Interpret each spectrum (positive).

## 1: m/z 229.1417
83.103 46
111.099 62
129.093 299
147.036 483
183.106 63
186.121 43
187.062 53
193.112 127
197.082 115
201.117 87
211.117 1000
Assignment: Ion formula probably C12H21O4+. This scan alone may not settle the call. Some main peaks are unassigned, so the spectrum may be mixed. Observed at 652 s.

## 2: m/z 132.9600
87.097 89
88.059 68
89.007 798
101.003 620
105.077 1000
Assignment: Likely inorganic or metal-containing ion. This scan alone may not settle the call. Observed at 650 s.

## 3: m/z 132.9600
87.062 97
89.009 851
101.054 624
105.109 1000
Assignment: Likely inorganic or metal-containing ion. This scan alone may not settle the call. Observed at 652 s.

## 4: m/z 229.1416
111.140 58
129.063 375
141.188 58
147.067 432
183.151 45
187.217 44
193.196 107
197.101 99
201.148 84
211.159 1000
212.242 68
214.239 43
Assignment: Ion formula probably C12H21O4+. This scan alone may not settle the call. Some main peaks are unassigned, so the spectrum may be mixed. Observed at 653 s.

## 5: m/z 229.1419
111.104 81
129.066 321
141.143 42
147.056 364
187.137 45
193.107 134
197.119 75 <C11H17O3+ (CH4O lost)>
201.095 70
211.131 1000 <C12H19O3+ (H2O lost)>
212.147 45
Assignment: Ion formula probably C12H21O4+. This scan alone may not settle the call. Observed at 650 s.

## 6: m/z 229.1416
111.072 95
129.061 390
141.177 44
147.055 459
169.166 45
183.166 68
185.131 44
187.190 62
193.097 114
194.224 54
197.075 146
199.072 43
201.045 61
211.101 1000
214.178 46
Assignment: Ion formula probably C12H21O4+. This scan alone may not settle the call. Some main peaks are unassigned, so the spectrum may be mixed. Observed at 654 s.

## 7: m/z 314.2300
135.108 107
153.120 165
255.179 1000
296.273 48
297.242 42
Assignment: Ion formula probably C17H32NO4+. This scan alone may not settle the call. Some main peaks are unassigned, so the spectrum may be mixed. Observed at 651 s.

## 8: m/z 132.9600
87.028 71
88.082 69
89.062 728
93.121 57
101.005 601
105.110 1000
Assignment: Likely inorganic or metal-containing ion. This scan alone may not settle the call. Observed at 654 s.

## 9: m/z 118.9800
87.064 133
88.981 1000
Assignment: Likely inorganic or metal-containing ion. This scan alone may not settle the call. Observed at 649 s.

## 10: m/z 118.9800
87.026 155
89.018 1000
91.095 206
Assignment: Likely inorganic or metal-containing ion. This scan alone may not settle the call. Observed at 652 s.

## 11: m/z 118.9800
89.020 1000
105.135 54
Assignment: Likely inorganic or metal-containing ion. This scan alone may not settle the call. Observed at 650 s.

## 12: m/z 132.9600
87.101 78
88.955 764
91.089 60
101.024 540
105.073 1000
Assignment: Likely inorganic or metal-containing ion. This scan alone may not settle the call. Observed at 651 s.

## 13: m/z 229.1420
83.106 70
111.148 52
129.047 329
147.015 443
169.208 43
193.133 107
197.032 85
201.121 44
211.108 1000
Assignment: Ion formula probably C12H21O4+. This scan alone may not settle the call. Some main peaks are unassigned, so the spectrum may be mixed. Observed at 649 s.

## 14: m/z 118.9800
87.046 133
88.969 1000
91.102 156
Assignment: Likely inorganic or metal-containing ion. This scan alone may not settle the call. Observed at 648 s.

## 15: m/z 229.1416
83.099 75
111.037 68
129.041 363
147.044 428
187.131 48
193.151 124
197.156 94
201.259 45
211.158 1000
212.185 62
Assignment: Ion formula probably C12H21O4+. This scan alone may not settle the call. Some main peaks are unassigned, so the spectrum may be mixed. Observed at 651 s.

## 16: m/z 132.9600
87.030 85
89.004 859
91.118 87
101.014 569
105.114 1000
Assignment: Likely inorganic or metal-containing ion. This scan alone may not settle the call. Observed at 655 s.

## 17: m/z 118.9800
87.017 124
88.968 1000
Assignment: Likely inorganic or metal-containing ion. This scan alone may not settle the call. Observed at 653 s.

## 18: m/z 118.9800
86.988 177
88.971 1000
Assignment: Likely inorganic or metal-containing ion. Observed at 654 s.

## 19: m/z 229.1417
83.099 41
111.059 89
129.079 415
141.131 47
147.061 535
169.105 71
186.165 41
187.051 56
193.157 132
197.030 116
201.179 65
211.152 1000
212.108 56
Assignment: Ion formula probably C12H21O4+. This scan alone may not settle the call. Some main peaks are unassigned, so the spectrum may be mixed. Observed at 651 s.

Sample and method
MS platform: LTQ Orbitrap Velos (Thermo Scientific)
Sample: run type: pooled QC
Study: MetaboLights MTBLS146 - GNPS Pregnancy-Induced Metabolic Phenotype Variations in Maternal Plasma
Keywords: Homo sapiens
